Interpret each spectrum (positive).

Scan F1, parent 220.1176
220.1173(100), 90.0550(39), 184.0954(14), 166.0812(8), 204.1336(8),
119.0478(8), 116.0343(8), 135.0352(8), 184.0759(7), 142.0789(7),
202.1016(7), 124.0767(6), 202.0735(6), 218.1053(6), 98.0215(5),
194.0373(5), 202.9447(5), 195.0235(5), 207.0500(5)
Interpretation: Losses from the precursor: 2 H2O to 184.0954. Fragments: 184.0954 C9H14NO3+, 90.0550 C3H8NO2+. Likely formula C9H17NO5 ([M+H]+, ion C9H18NO5+). Elutes at 0.8 min.

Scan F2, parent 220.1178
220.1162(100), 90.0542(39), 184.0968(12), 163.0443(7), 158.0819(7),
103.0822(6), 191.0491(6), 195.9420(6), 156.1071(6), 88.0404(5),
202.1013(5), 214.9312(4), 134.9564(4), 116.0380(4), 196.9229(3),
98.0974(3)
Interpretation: Losses from the precursor: 2 H2O to 184.0968. Likely formula C9H17NO5 ([M+H]+, ion C9H18NO5+). Elutes at 0.8 min.

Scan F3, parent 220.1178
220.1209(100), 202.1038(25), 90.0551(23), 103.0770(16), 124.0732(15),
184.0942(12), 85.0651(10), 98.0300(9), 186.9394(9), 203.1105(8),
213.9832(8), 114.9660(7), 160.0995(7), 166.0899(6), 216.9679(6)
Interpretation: Fragments with one fitting formula: 90.0551 C3H8NO2+, 85.0651 C5H9O+. No formula scored well. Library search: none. Elutes at 0.8 min.

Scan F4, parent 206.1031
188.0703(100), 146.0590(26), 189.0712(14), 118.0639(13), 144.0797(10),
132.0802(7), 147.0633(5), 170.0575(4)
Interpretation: Fragments with one fitting formula: 144.0797 C10H10N+, 132.0802 C9H10N+. No formula scored well. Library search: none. Elutes at 1.4 min.

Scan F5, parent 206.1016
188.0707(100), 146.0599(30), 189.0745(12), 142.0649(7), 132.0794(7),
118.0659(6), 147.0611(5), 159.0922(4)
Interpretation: Fragments with one fitting formula: 118.0659 C8H8N+. No formula scored well. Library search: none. Elutes at 1.5 min.

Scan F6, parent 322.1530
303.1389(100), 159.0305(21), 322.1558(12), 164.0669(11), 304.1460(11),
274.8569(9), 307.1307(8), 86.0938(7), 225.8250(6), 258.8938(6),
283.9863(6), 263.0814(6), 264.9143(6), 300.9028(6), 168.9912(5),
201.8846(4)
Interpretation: Tentative composition C19H20N3O2+. A better scan would help confirm this. Elutes at 1.9 min.

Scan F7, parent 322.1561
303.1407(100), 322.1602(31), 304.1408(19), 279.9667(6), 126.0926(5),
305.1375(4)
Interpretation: Tentative composition C19H20N3O2+. A better scan would help confirm this. Elutes at 1.9 min.

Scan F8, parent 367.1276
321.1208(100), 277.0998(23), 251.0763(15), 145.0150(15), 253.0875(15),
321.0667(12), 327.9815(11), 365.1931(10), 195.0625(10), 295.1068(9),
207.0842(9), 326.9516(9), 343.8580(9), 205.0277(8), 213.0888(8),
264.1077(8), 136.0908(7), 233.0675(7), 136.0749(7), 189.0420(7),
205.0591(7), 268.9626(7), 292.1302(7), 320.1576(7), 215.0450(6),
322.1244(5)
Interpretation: Losses from the precursor: CH2O2 to 321.1208. Tentative composition C20H19N2O5+. A better scan would help confirm this. Elutes at 2.1 min.

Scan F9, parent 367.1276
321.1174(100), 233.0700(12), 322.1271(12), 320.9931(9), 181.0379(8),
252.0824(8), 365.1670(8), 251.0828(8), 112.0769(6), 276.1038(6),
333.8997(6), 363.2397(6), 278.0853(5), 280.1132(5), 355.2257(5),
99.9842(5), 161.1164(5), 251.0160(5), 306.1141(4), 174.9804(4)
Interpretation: Tentative composition C20H19N2O5+. A better scan would help confirm this. Elutes at 2.1 min.

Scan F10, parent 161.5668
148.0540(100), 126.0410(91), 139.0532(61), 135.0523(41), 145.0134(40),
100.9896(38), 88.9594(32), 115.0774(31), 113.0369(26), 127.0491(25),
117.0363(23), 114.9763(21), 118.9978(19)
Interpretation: No formula scored well. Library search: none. Elutes at 2.1 min.

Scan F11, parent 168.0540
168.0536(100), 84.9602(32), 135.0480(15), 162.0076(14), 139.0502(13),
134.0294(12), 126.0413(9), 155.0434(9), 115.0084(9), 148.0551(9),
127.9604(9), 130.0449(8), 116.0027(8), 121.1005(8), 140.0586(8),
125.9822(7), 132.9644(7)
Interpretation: Losses from the precursor: CO to 140.0586. No formula scored well. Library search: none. Elutes at 2.1 min.

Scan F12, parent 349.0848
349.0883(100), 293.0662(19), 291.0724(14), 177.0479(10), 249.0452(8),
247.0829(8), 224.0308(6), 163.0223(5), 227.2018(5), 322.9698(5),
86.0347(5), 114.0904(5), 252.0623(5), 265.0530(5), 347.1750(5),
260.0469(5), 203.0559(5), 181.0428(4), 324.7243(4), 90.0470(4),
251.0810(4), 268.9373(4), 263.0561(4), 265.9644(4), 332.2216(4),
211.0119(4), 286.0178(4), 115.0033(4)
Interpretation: Fragments with one fitting formula: 115.0033 C4H3O4+. No formula scored well. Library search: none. Elutes at 2.1 min.

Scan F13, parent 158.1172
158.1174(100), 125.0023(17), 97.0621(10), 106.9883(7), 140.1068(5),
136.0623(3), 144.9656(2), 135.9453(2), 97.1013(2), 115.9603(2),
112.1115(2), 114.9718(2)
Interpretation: Losses from the precursor: H2O to 140.1068. Main product ions: 140.1068 C8H14NO+, 112.1115 C7H14N+, 97.1013 C7H13+. Likely formula C8H15NO2 ([M+H]+, ion C8H16NO2+). Elutes at 2.2 min.

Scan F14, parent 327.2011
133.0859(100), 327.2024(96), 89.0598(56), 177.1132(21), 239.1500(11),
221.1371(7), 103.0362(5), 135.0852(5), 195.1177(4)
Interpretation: C14H30O8, seen as [M+H]+; assigned to heptaethylene glycol, OCCOCCOCCOCCOCCOCCOCCO. A better scan would help confirm this. Elutes at 2.3 min.
Possible structures for C14H30O8 [M+H]+ (probability): heptaethylene glycol, OCCOCCOCCOCCOCCOCCOCCO, p=93% | something else, p=7%

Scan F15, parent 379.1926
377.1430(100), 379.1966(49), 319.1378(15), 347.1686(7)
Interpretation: Tentative composition C15H32NaO9+. This ion alone may not settle the call. Some main peaks are unassigned, so the spectrum may be mixed. Elutes at 2.4 min.

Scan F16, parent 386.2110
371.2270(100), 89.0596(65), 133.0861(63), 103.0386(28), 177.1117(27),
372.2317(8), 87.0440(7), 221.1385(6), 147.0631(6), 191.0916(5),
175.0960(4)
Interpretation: Probably not a sample metabolite as such: magnesium adduct ion, MgC13H34N2O9+. Elutes at 2.5 min.

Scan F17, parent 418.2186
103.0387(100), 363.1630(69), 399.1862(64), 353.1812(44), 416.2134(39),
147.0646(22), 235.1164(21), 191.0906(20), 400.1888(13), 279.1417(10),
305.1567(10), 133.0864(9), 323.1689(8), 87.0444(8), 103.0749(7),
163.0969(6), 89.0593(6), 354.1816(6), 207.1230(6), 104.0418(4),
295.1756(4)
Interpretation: Fragments with one fitting formula: 103.0387 C4H7O3+, 89.0593 C4H9O2+, 87.0444 C4H7O2+. No formula scored well. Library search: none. Elutes at 2.5 min.

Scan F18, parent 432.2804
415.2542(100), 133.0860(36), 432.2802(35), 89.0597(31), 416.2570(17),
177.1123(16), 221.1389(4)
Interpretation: Losses from the precursor: NH3 to 415.2542. Fragment formulas: 415.2542 C18H39O10+, 221.1389 C10H21O5+, 89.0597 C4H9O2+. Likely Nonaethylene glycol, OCCOCCOCCOCCOCCOCCOCCOCCOCCO (C18H38O10, [M+NH4]+). Likely class: Organooxygen compounds. Elutes at 2.6 min.
Possible structures for C18H38O10 [M+NH4]+ (probability): Nonaethylene glycol, OCCOCCOCCOCCOCCOCCOCCOCCOCCO, p=87% | something else, p=13%

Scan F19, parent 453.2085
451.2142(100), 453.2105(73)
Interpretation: The ion is C18H38KO10+. This ion alone may not settle the call. Some main peaks are unassigned, so the spectrum may be mixed. Elutes at 2.6 min.

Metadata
Sample origin: Homo sapiens
Instrument: maXis impact HD
Extract: 90% ethanol-water
Material: stool (fecal swab)
Method: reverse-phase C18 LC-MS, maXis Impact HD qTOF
Data set: American Gut Phase 1 - Metabolomics
